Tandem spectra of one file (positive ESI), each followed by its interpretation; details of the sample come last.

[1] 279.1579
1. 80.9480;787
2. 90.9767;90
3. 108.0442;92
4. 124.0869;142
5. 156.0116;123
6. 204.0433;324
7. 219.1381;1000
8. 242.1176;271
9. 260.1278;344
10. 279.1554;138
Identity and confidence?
Precursor loses C2H4O2 to 219.1381. Fragments with one fitting formula: 124.0869 C6H10N3+. RT 264 s.

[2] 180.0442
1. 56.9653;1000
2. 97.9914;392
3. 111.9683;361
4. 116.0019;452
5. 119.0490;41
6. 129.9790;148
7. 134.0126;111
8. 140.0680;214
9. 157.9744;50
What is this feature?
Probably not a sample metabolite as such: calcium adduct ion, CaC6H10N3O+. RT 240 s.

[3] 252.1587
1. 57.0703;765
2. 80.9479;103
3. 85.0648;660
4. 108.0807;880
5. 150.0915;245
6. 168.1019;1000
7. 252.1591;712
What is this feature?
Ion C14H22NO3+, likely [M+H]+ of C14H21NO3; structure open. RT 289 s.
Peak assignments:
m/z 57.0703 C4H9+
m/z 85.0648 C5H9O+
m/z 108.0807 C7H10N+
m/z 150.0915 C9H12NO+
m/z 168.1019 C9H14NO2+
m/z 252.1591 C14H22NO3+ (precursor)

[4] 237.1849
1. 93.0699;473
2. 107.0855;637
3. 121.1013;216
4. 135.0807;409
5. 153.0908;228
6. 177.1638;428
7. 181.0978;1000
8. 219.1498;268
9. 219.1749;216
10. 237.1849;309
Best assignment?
The ion is C15H25O2+. RT 264 s.
Peak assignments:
m/z 93.0699 C7H9+
m/z 107.0855 C8H11+
m/z 121.1013 C9H13+
m/z 135.0807 C9H11O+
m/z 153.0908 C9H13O2+
m/z 177.1638 C13H21+
m/z 219.1749 C15H23O+
m/z 237.1849 C15H25O2+ (precursor)

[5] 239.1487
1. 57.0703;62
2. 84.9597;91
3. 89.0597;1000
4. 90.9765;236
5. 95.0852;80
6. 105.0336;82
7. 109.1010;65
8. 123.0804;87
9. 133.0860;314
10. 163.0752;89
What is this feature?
Tentatively pentaethylene glycol, OCCOCCOCCOCCOCCO (C10H22O6, [M+H]+). RT 277 s.
Candidates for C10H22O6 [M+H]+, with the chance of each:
pentaethylene glycol, OCCOCCOCCOCCOCCO (60%)
none of these (40%)
Peak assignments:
m/z 57.0703 C4H9+
m/z 89.0597 C4H9O2+
m/z 95.0852 C7H11+
m/z 105.0336 C7H5O+
m/z 109.1010 C8H13+
m/z 123.0804 C8H11O+
m/z 133.0860 C6H13O3+

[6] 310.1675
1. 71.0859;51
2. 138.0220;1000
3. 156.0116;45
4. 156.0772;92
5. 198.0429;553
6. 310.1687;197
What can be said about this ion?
Fragments with one fitting formula: 71.0859 C5H11+. Candidate ion formulas, none certain: C13H28NO5S+, score 0.09. RT 249 s.

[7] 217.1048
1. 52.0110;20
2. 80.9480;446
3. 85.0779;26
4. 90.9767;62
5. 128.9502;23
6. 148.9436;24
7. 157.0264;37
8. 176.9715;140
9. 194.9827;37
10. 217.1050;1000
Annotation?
Likely inorganic or metal-containing ion. This scan alone may not settle the call. RT 258 s.

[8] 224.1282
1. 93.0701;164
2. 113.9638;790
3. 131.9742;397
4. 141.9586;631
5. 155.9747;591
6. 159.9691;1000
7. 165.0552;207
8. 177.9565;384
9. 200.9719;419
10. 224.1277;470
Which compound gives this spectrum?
The ion is C12H18NO3+. This scan alone may not settle the call. Much of the strong signal is not assigned to this ion. RT 242 s.

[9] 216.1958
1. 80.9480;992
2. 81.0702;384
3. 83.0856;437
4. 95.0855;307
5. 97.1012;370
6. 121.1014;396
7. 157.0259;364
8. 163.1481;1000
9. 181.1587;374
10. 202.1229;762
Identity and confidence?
Ion C12H26NO2+, likely [M+NH4]+ of C12H22O2; structure open. This scan alone may not settle the call. RT 242 s.
Peak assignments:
m/z 81.0702 C6H9+
m/z 83.0856 C6H11+
m/z 95.0855 C7H11+
m/z 97.1012 C7H13+
m/z 121.1014 C9H13+
m/z 163.1481 C12H19+
m/z 181.1587 C12H21O+

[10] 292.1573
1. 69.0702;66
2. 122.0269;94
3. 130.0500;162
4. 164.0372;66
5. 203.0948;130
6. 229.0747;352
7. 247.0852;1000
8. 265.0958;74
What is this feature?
The ion is C13H26NO4S+. This scan alone may not settle the call. RT 237 s.

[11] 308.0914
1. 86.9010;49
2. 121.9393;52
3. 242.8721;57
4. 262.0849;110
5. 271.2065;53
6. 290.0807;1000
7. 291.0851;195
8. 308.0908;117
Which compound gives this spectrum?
Precursor loses H2O to 290.0807. Candidate ion formulas, none certain: C18H14NO4+, score 0.86. The first would be C18H13NO4 as [M+H]+. RT 251 s.

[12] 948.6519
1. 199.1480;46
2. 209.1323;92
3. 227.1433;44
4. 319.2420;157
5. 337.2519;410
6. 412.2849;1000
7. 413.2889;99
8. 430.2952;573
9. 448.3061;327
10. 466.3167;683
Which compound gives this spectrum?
[2M+NH4]+ of C26H43NO6, probably glycocholic acid, CC(CCC(=O)NCC(=O)O)C1CCC2C3C(O)CC4CC(O)CCC4(C)C3CC(O)C12C. Likely class: Steroids and steroid derivatives. This ion alone may not settle the call. RT 271 s.
Peak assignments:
m/z 199.1480 C15H19+
m/z 209.1323 C16H17+
m/z 227.1433 C16H19O+
m/z 319.2420 C24H31+
m/z 412.2849 C26H38NO3+
m/z 430.2952 C26H40NO4+
m/z 448.3061 C26H42NO5+
m/z 466.3167 C26H44NO6+

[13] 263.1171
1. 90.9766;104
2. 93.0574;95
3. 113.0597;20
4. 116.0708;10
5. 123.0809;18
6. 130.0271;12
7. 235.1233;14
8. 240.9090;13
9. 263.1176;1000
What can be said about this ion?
Tentative composition C17H15N2O+. This scan alone may not settle the call. RT 247 s.

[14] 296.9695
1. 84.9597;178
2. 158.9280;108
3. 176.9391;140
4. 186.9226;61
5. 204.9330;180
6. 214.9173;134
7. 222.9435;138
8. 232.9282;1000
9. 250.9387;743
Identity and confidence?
Likely inorganic or metal-containing ion. RT 284 s.

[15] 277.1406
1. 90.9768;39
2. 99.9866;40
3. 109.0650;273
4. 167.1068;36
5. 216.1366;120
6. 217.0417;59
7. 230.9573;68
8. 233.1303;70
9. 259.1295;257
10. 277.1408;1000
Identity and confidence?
Tentative composition C14H22NaO4+. This ion alone may not settle the call. RT 280 s.
